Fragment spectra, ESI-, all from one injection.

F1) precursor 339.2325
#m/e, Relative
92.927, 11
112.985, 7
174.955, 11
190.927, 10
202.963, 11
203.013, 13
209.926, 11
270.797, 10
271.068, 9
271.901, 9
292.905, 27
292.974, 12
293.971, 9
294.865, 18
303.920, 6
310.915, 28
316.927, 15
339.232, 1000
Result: Ion formula C23H31O2-; adduct and structure open. A better scan would help confirm this. CE 10.

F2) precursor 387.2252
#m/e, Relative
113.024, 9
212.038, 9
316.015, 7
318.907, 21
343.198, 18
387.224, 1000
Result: Ion formula C17H31N4O6-; adduct and structure open. A better scan would help confirm this. CE 10.

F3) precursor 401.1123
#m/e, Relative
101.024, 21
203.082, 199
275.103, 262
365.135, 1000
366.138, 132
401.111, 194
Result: Mass differences fit HCl to 365.135. Candidate ion formulas, none certain: C17H22ClN2O7- 0.23. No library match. CE 10.

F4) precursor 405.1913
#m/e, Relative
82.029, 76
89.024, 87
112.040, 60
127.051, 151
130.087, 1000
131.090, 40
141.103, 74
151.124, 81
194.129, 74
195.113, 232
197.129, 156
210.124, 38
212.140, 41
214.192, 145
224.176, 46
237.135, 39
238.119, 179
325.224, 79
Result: Likely formula C17H30N4O5 ([M+Cl]-, ion C17H30ClN4O5-). A better scan would help confirm this. CE 50.
Peak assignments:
m/z 325.224 C16H29N4O3- (loss of CHClO2)
m/z 238.119 C11H16N3O3-
m/z 224.176 C12H22N3O-
m/z 214.192 C11H24N3O-
m/z 212.140 C10H18N3O2-
m/z 197.129 C10H17N2O2-
m/z 195.113 C10H15N2O2-
m/z 194.129 C10H16N3O-
m/z 151.124 C9H15N2-
m/z 141.103 C7H13N2O-
m/z 130.087 C6H12NO2-
m/z 127.051 C5H7N2O2-
m/z 112.040 C5H6NO2-
m/z 89.024 C3H5O3-
m/z 82.029 C4H4NO-

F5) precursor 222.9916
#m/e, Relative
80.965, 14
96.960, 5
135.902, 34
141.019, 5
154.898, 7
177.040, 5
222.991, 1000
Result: Likely inorganic or metal-containing ion. CE 10.

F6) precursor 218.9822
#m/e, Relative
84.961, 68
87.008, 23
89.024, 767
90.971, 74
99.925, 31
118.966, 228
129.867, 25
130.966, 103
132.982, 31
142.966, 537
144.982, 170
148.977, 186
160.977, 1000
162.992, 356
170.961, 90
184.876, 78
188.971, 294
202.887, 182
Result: Likely inorganic or metal-containing ion. CE 50.

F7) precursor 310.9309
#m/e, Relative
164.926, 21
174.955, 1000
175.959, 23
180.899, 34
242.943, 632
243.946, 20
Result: Likely inorganic or metal-containing ion. CE 10.

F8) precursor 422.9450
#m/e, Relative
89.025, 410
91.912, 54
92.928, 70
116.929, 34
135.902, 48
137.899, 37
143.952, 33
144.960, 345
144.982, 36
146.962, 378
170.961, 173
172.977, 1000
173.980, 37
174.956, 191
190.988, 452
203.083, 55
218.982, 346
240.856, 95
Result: Likely inorganic or metal-containing ion. CE 50.

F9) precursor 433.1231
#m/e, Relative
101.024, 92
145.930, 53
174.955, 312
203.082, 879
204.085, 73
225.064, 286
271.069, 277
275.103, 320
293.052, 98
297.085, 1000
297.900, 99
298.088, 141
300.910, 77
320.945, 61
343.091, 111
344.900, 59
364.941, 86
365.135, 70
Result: Mass differences fit C6H10O5 to 271.069. Low-mass fragments fit 101.024 C4H5O3-. No formula scored well. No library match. CE 20.

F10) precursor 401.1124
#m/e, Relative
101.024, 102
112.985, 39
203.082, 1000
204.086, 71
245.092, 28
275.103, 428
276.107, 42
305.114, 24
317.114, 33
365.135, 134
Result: Mass differences fit HCl to 365.135. Low-mass fragments fit 101.024 C4H5O3-. No formula scored well. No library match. CE 20.

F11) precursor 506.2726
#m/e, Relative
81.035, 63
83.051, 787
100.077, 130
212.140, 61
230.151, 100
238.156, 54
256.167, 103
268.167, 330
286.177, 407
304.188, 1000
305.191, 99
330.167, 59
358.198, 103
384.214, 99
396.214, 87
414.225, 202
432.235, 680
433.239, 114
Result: Low-mass fragments fit 100.077 C5H10NO-, 81.035 C5H5O-. No formula scored well. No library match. CE 50.

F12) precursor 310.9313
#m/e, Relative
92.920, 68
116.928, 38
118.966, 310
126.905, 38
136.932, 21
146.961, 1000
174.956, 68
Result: Likely inorganic or metal-containing ion. A better scan would help confirm this. CE 50.

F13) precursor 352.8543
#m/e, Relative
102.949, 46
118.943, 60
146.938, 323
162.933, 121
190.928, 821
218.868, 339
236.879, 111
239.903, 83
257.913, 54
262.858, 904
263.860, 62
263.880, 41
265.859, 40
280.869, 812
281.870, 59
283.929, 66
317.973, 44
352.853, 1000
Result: Likely inorganic or metal-containing ion. CE 10.

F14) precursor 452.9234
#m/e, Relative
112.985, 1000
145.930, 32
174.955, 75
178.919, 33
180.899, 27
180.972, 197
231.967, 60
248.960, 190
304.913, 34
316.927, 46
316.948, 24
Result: Likely inorganic or metal-containing ion. CE 25.

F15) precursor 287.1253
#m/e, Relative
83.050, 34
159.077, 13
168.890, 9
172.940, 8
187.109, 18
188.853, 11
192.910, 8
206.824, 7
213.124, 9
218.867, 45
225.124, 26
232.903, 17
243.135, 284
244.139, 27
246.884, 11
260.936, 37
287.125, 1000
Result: Mass differences fit CO2 to 243.135. Candidate ion formulas, none certain: C12H19N2O6- 0.70. Top candidate: [M-H]- of C12H20N2O6. If C12H19N2O6-: fragment formulas: 243.135 C11H19N2O4-, 225.124 C11H17N2O3-, 187.109 C8H15N2O3-, 159.077 C6H11N2O3-, 83.050 C5H7O-. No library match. CE 20.

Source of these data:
Study organism: Homo sapiens
Dataset: Recurrent unidentified spectra of human plasma (consensus spectra)
